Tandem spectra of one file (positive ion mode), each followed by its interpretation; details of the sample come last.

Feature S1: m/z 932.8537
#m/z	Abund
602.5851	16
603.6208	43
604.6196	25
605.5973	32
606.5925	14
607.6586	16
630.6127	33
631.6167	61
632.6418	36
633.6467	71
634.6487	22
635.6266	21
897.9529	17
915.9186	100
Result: Best ion formula, uncertain: C59H114NO6+. A better scan would help confirm this. It comes off at 4310 s.

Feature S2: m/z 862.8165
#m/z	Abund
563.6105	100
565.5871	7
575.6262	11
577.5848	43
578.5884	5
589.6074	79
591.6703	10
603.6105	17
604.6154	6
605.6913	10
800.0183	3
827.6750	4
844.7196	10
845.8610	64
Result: Best ion formula, uncertain: C55H108NO5+. It comes off at 4311 s.

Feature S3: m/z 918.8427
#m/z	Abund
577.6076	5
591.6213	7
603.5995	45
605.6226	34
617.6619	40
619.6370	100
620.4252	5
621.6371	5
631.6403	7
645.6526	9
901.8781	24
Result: Best ion formula, uncertain: C58H112NO6+. It comes off at 4310 s.
Peak formulas, by exact mass: 645.6526 = C44H85O2+; 619.6370 = C42H83O2+; 605.6226 = C41H81O2+

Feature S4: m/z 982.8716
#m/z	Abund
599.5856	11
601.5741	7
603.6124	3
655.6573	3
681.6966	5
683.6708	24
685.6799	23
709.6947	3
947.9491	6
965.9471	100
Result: Best ion formula, uncertain: C63H116NO6+. Some main peaks are unassigned, so the spectrum may be mixed. It comes off at 4301 s.

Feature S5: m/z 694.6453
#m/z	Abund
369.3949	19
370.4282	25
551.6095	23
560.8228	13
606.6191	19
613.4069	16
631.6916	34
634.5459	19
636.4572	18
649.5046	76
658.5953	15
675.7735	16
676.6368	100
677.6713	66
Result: Best ion formula, uncertain: C47H84NO2+. It comes off at 4312 s.

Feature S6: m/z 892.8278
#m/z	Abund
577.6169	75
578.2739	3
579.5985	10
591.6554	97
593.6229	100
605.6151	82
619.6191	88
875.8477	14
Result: Best ion formula, uncertain: C56H110NO6+. It comes off at 4303 s.

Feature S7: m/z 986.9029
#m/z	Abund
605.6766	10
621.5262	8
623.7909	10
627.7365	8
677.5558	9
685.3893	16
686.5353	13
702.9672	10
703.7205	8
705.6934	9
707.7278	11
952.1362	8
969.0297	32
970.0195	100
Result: Best ion formula, uncertain: C63H120NO6+. It comes off at 4307 s.

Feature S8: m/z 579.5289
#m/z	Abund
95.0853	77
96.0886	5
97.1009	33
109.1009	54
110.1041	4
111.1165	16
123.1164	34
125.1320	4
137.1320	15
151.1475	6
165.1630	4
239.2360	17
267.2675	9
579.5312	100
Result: Best ion formula, uncertain: C37H71O4+. It comes off at 4296 s.
Peak formulas, by exact mass: 579.5312 = C37H71O4+ precursor; 267.2675 = C18H35O+; 239.2360 = C16H31O+; 165.1630 = C12H21+; 151.1475 = C11H19+; 137.1320 = C10H17+; 125.1320 = C9H17+; 123.1164 = C9H15+; 111.1165 = C8H15+; 109.1009 = C8H13+; 97.1009 = C7H13+; 95.0853 = C7H11+

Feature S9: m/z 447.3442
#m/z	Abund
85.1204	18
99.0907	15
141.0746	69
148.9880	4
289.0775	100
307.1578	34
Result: Best ion formula, uncertain: C28H47O4+. A better scan would help confirm this. Some main peaks are unassigned, so the spectrum may be mixed. It comes off at 4306 s.

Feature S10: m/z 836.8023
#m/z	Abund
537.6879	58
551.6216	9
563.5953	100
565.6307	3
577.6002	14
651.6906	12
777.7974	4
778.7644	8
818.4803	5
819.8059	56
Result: Best ion formula, uncertain: C53H106NO5+. It comes off at 4313 s.

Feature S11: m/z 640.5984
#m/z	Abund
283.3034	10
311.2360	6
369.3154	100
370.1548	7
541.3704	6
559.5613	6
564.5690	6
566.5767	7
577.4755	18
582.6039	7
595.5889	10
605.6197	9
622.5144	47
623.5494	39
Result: Best ion formula, uncertain: C43H78NO2+. It comes off at 4308 s.

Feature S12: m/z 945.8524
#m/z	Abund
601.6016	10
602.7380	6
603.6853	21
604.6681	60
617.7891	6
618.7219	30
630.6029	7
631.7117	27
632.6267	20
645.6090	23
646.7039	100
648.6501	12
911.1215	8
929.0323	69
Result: Best ion formula, uncertain: C59H113N2O6+. This ion alone may not settle the call. It comes off at 4300 s.

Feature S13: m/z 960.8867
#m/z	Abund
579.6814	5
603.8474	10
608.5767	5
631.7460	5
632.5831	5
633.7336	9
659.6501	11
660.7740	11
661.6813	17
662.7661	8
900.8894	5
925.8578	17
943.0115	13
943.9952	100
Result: Best ion formula, uncertain: C61H118NO6+. A better scan would help confirm this. Some main peaks are unassigned, so the spectrum may be mixed. It comes off at 4296 s.

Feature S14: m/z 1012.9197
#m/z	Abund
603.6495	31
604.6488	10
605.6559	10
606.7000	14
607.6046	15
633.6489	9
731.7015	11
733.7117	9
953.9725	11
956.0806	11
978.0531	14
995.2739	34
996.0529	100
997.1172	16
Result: Best ion formula, uncertain: C65H122NO6+. Some main peaks are unassigned, so the spectrum may be mixed. It comes off at 4297 s.

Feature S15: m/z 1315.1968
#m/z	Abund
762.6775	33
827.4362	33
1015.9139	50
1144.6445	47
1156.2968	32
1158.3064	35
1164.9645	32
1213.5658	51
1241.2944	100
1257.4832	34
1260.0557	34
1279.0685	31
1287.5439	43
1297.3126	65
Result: Best ion formula, uncertain: C90H156NO4+. This ion alone may not settle the call. It comes off at 4311 s.

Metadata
Source: Mus musculus
Mass spectrometer: LTQ Orbitrap Velos Pro
Run details: material: lung; time: 2 days; method: lipidomics LC-MS/MS positive mode, LTQ Orbitrap Velos Pro
Dataset: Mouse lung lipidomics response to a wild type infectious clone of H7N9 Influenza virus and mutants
Tags: omics, lipidomics, H7N9
